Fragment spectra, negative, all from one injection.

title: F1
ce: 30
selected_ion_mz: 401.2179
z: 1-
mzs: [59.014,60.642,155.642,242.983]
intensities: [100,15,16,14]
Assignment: Ion formula C20H33O8-; adduct and structure open. This scan alone may not settle the call. Estimated probability 0.98. The spectrum may be mixed. Eluted at 796 s.
Fragment ions: 59.014 = C2H3O2-

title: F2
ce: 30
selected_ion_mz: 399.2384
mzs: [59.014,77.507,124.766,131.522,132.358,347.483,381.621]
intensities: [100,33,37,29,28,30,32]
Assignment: Ion formula C21H35O7-; adduct and structure open. This scan alone may not settle the call. Some main peaks are unassigned, so the spectrum may be mixed. The spectrum may be mixed. Eluted at 796 s.

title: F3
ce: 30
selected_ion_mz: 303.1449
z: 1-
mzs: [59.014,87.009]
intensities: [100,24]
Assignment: Ion formula C14H23O7-; adduct and structure open. This scan alone may not settle the call. Estimated probability 0.96. The spectrum may be mixed. Eluted at 796 s.
Fragment ions: 59.014 = C2H3O2- | 87.009 = C3H3O3-

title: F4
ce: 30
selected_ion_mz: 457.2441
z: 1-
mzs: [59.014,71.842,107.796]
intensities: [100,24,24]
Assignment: Ion formula probably C23H37O9-. This scan alone may not settle the call. Estimated probability 0.78. The spectrum may be mixed. Eluted at 796 s.
Fragment ions: 59.014 = C2H3O2-

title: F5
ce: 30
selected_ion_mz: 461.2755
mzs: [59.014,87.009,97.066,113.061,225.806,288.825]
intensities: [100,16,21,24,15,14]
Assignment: Ion formula probably C23H41O9-. Another ion of the same compound would help confirm this. Estimated probability 0.60. The spectrum may be mixed. Eluted at 796 s.
Fragment ions: 59.014 = C2H3O2- | 87.009 = C3H3O3- | 97.066 = C6H9O- | 113.061 = C6H9O2-

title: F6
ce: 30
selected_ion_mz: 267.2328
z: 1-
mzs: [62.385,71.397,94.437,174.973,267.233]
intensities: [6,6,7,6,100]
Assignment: Ion formula probably C17H31O2-. This scan alone may not settle the call. Eluted at 796 s.

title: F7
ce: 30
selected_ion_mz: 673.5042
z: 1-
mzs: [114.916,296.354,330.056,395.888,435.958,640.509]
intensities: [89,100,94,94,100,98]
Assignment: Reads as inorganic or metal-containing ion. Estimated probability 0.65. Eluted at 797 s.

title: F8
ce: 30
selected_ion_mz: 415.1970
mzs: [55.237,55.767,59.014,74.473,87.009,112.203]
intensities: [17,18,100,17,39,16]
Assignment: Ion formula C20H31O9-; adduct and structure open. Estimated probability 0.96. The spectrum may be mixed. Eluted at 797 s.
Fragment ions: 59.014 = C2H3O2- | 87.009 = C3H3O3-

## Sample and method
Species: Caenorhabditis elegans
Mass spectrometer: Thermo Orbitrap ID-X Tribrid
Genotype: wild type
Material: whole worms (day 1 adults)
Time: day 1 adult
Medium: NGM plates with OP50, 51 mM NaCl
Method: negative mode lipidomics, C18
Sample metadata: sample source: C.Elegans tissue
Title: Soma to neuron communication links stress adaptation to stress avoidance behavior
